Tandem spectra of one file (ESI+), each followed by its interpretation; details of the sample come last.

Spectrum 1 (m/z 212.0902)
105.0293(0.205) | 126.0478(0.161) | 147.0250(0.063) | 149.0335(0.156) | 149.0575(1.000) "C9H9O2+" | 149.1367(0.058) | 150.0535(0.072) "C8H8NO2+" | 151.0351(0.060) | 163.0500(0.072) | 212.0900(0.431) "C10H14NO4+ precursor"
ID: Ion C10H14NO4+, likely [M+NH4]+ of C10H10O4; structure open. RT 0.5 min.
Possible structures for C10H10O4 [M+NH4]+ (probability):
2-formyloxyethyl benzoate, O=COCCOC(=O)c1ccccc1 (in silico) 19%
other 81%

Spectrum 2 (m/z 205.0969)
118.0618(0.063) | 142.0619(0.099) | 144.0779(0.051) | 146.0598(0.133) "C9H8NO+" | 151.0678(0.048) | 163.9376(0.065) | 183.0855(0.063) | 188.0688(1.000) "C11H10NO2+" | 189.0691(0.082) | 205.0951(0.057) "C11H13N2O2+ precursor"
ID: [M+H]+ of C11H12N2O2, probably Tryptophan, NC(Cc1c[nH]c2ccccc12)C(=O)O. Class: Indoles and derivatives. This scan alone may not settle the call. RT 1.3 min.
Possible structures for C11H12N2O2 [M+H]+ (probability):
Tryptophan, NC(Cc1c[nH]c2ccccc12)C(=O)O 87%
other 13%

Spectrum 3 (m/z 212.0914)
105.0285(0.334) | 125.8984(0.049) | 126.0370(0.051) | 126.0528(0.129) | 149.0574(1.000) "C9H9O2+" | 150.0595(0.095) | 167.0662(0.059) | 168.0077(0.067) | 199.9974(0.114) | 212.0940(0.202)
ID: Ion C10H14NO4+, likely [M+NH4]+ of C10H10O4; structure open. RT 0.5 min.
Possible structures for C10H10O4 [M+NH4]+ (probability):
2-formyloxyethyl benzoate, O=COCCOC(=O)c1ccccc1 (in silico) 19%
other 81%

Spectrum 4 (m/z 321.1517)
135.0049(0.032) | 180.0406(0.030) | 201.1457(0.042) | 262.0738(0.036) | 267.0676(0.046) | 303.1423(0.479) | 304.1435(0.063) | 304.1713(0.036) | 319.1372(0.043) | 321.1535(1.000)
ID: Losses from the precursor: H2O to 303.1423. RT 2.1 min.

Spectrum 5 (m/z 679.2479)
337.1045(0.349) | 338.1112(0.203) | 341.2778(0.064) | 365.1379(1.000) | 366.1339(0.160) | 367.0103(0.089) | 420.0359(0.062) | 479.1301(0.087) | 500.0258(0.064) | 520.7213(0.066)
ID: Best ion formula, uncertain: C35H35N8O5S+. This scan alone may not settle the call. RT 1.3 min.
Possible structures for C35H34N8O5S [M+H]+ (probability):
[C-]#[N+]C(=Cc1cc2c(s1)-c1ccc(N(C)CCOC(=O)NCc3ccc(COc4nc(N)nc5nc[nH]c45)cc3)cc1C2(C)C)C(=O)OC 9%
COC(=O)C(C#N)=Cc1cc2c(s1)-c1ccc(N(C)CCOC(=O)NCc3ccc(COc4nc(N)nc5nc[nH]c45)cc3)cc1C2(C)C 4%
other 87%

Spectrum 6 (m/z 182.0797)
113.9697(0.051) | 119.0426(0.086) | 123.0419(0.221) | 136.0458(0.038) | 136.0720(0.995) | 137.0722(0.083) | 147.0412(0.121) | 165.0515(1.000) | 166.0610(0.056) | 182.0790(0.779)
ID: Ion formula C9H12NO3+; adduct and structure open. This scan alone may not settle the call. RT 0.3 min.

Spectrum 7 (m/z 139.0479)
85.0219(0.034) | 93.0398(0.035) | 98.9704(0.025) | 114.0346(0.037) | 121.0358(0.342) "C4H6N2NaO+" | 122.0577(0.034) | 128.0186(0.020) | 130.9993(0.022) | 139.0483(1.000) "C4H8N2NaO2+ precursor"
ID: Ion formula C4H8N2NaO2+; adduct and structure open. This scan alone may not settle the call. RT 0.3 min.

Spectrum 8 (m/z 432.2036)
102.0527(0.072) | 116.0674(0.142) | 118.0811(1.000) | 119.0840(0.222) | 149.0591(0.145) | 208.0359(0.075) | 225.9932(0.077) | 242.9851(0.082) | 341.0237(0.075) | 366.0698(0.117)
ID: Best ion formula, uncertain: C23H30NO7+. This scan alone may not settle the call. Some main peaks are unassigned, so the spectrum may be mixed. RT 0.3 min.

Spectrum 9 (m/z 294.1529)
105.0335(0.091) "C7H5O+" | 132.1062(0.089) | 161.0640(0.198) | 220.9984(0.091) | 230.1393(0.339) "C11H20NO4+" | 248.1504(0.161) "C11H22NO5+" | 258.1353(0.264) | 259.1372(0.101) | 276.1443(1.000) "C12H22NO6+" | 277.1472(0.281)
ID: Best ion formula, uncertain: C12H24NO7+. RT 0.4 min.

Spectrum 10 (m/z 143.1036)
85.0590(0.149) | 90.9437(0.034) | 91.0550(0.048) | 97.0615(0.085) "C4H10NaO+" | 97.0986(0.152) | 107.0832(0.096) | 121.9659(0.030) | 125.0931(0.541) "C6H14NaO+" | 129.0441(0.036) | 143.1032(1.000) "C6H16NaO2+ precursor"
ID: Best ion formula, uncertain: C6H16NaO2+. Another ion of the same compound would help confirm this. RT 1.5 min.

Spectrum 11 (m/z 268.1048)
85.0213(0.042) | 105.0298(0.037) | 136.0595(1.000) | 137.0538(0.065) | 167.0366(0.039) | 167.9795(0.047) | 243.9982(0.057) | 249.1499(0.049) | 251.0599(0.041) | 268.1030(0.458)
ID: Ion C10H14N5O4+, likely [M+H]+ of C10H13N5O4; structure open. This scan alone may not settle the call. RT 0.4 min.
Possible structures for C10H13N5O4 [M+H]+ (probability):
Adenosine, Nc1ncnc2c1ncn2C1OC(CO)C(O)C1O 18%
2-(6-aminopurin-9-yl)-5-methoxyoxolane-3,4-diol, COC1OC(n2cnc3c(N)ncnc32)C(O)C1O 7%
2-(hydroxymethyl)-5-(2-imino-1H-purin-9-yl)oxolane-3,4-diol, N=c1nc2c(c[nH]1)ncn2C1OC(CO)C(O)C1O 3%
other 72%

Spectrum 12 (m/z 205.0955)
118.0605(0.089) | 132.0774(0.050) | 144.0757(0.064) | 146.0561(0.158) | 159.0963(0.064) | 160.9841(0.102) | 171.0565(0.048) | 181.0393(0.064) | 188.0686(1.000) "C11H10NO2+" | 189.0609(0.079)
ID: Ion C11H13N2O2+, likely [M+H]+ of C11H12N2O2; structure open. This scan alone may not settle the call. RT 1.3 min.

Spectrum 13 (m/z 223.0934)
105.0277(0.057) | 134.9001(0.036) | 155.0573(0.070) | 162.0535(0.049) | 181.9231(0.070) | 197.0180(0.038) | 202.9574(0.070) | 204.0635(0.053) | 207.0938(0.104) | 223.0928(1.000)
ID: Best ion formula, uncertain: C10H16NaO4+. This scan alone may not settle the call. RT 2.1 min.

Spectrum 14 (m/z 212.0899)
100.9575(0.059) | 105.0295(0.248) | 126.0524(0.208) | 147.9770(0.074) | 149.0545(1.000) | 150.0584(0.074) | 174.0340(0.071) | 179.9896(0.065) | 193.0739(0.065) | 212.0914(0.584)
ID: Ion C10H14NO4+, likely [M+NH4]+ of C10H10O4; structure open. Some main peaks are unassigned, so the spectrum may be mixed. RT 0.6 min.

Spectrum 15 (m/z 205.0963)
105.0306(0.052) | 141.0868(0.076) | 144.0763(0.100) | 146.0558(0.229) | 149.1316(0.078) | 152.9944(0.048) | 159.0901(0.054) "C10H11N2+ tryptophan immonium" | 159.9659(0.084) | 188.0696(1.000) "C11H10NO2+" | 205.0987(0.065) "C11H13N2O2+ precursor"
ID: [M+H]+ of C11H12N2O2, probably Tryptophan, NC(Cc1c[nH]c2ccccc12)C(=O)O. This scan alone may not settle the call. RT 1.3 min.
Possible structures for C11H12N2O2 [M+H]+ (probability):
Tryptophan, NC(Cc1c[nH]c2ccccc12)C(=O)O 77%
other 23%

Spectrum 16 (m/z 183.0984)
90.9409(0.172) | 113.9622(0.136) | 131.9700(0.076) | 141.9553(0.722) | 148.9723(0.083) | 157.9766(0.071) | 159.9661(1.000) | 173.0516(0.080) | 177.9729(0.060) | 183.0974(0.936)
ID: Likely inorganic or metal-containing ion. RT 1.4 min.

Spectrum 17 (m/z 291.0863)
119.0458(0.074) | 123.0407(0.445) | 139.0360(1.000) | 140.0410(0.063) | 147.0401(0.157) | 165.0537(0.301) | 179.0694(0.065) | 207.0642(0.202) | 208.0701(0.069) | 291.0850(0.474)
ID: Ion formula C15H15O6+; adduct and structure open. This scan alone may not settle the call. Some main peaks are unassigned, so the spectrum may be mixed. RT 2.1 min.

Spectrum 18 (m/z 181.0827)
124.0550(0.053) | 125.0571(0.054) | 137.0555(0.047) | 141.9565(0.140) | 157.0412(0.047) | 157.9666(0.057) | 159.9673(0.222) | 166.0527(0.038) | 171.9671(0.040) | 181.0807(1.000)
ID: Likely inorganic or metal-containing ion. This scan alone may not settle the call. RT 1.7 min.

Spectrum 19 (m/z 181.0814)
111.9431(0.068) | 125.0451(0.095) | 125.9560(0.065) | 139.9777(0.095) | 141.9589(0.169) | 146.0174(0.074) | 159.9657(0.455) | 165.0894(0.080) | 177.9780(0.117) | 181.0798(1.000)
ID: Likely inorganic or metal-containing ion. This scan alone may not settle the call. RT 1.7 min.

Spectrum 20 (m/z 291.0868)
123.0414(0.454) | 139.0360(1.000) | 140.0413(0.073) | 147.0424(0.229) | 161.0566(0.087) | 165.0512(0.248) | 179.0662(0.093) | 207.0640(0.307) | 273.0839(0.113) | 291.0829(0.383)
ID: Ion formula C15H15O6+; adduct and structure open. This scan alone may not settle the call. Some main peaks are unassigned, so the spectrum may be mixed. RT 2.1 min.

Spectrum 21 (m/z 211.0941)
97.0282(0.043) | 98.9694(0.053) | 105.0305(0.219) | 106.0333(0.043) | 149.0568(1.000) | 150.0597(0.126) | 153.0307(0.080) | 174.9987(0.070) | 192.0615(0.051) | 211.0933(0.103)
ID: Best ion formula, uncertain: C11H15O4+. This scan alone may not settle the call. Some main peaks are unassigned, so the spectrum may be mixed. RT 0.9 min.

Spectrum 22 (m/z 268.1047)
110.0689(0.061) | 132.0942(0.058) | 136.0592(1.000) "C4H10NO4+" | 137.0601(0.071) | 149.0488(0.063) | 154.9474(0.054) | 165.0537(0.054) | 171.0105(0.054) | 235.0600(0.069) | 268.1038(0.396) "C10H14N5O4+ precursor"
ID: Ion C10H14N5O4+, likely [M+H]+ of C10H13N5O4; structure open. RT 0.4 min.
Possible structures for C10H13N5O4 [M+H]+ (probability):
Adenosine, Nc1ncnc2c1ncn2C1OC(CO)C(O)C1O 20%
other 80%

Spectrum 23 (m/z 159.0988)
81.0651(0.067) | 97.0650(0.111) | 106.9891(0.213) | 123.0765(0.136) | 124.9978(0.094) | 128.9462(0.106) | 135.9414(0.077) | 139.0504(0.089) | 141.0879(1.000) "C6H14NaO2+" | 159.0978(0.225) "C6H16NaO3+ precursor"
ID: Best ion formula, uncertain: C6H16NaO3+. Another ion of the same compound would help confirm this. RT 1.8 min.

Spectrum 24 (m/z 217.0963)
143.0607(0.073) "C9H7N2+" | 144.0787(1.000) "C10H10N+" | 145.0726(0.078) | 161.0671(0.083) | 183.1004(0.097) | 199.0887(0.095) | 204.0479(0.078) | 212.9638(0.080) | 215.0223(0.090) | 217.0978(0.685) "C12H13N2O2+ precursor"
ID: Ion C12H13N2O2+, likely [M+H]+ of C12H12N2O2; structure open. RT 2.1 min.

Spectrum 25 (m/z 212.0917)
87.0387(0.073) | 105.0292(0.198) | 126.0519(0.278) | 128.9468(0.087) | 149.0574(1.000) "C9H9O2+" | 162.0442(0.049) | 173.0275(0.079) | 192.9800(0.049) | 193.1652(0.049) | 212.0894(0.444) "C10H14NO4+ precursor"
ID: Best ion formula, uncertain: C10H14NO4+. RT 0.6 min.
Possible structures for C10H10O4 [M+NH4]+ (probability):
2-formyloxyethyl benzoate, O=COCCOC(=O)c1ccccc1 (in silico) 15%
other 85%

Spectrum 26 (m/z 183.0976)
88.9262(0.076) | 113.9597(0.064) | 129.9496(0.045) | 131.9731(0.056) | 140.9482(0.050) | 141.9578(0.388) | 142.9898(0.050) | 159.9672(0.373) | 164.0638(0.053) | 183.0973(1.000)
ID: Likely inorganic or metal-containing ion. RT 1.4 min.

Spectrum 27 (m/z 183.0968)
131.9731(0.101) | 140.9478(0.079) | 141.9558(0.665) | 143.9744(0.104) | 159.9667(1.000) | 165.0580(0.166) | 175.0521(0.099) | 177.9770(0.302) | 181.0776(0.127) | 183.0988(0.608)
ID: Likely inorganic or metal-containing ion. This scan alone may not settle the call. RT 1.4 min.

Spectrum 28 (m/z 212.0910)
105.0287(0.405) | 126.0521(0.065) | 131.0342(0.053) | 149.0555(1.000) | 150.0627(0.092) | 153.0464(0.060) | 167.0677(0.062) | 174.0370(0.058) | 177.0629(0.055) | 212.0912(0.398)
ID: Best ion formula, uncertain: C10H14NO4+. This scan alone may not settle the call. Some main peaks are unassigned, so the spectrum may be mixed. RT 0.5 min.

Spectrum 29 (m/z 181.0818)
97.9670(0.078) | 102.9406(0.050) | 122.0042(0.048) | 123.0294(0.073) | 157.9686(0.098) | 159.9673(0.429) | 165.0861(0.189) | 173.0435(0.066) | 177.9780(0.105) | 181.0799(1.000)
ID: Likely inorganic or metal-containing ion. This scan alone may not settle the call. RT 1.7 min.

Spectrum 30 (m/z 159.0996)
97.0617(0.144) | 99.0759(0.146) | 106.9875(0.077) | 113.0905(0.086) | 123.0850(0.088) | 124.9990(0.072) | 141.0519(0.097) | 141.0908(1.000) "C8H13O2+" | 148.0486(0.105) | 159.0994(0.077) "C8H15O3+ precursor"
ID: Best ion formula, uncertain: C8H15O3+. This scan alone may not settle the call. RT 1.8 min.

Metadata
Organism: Homo sapiens
Instrument: maXis
Sample metadata: material: skin; clinical group: healthy
Project: DrugMetabolism
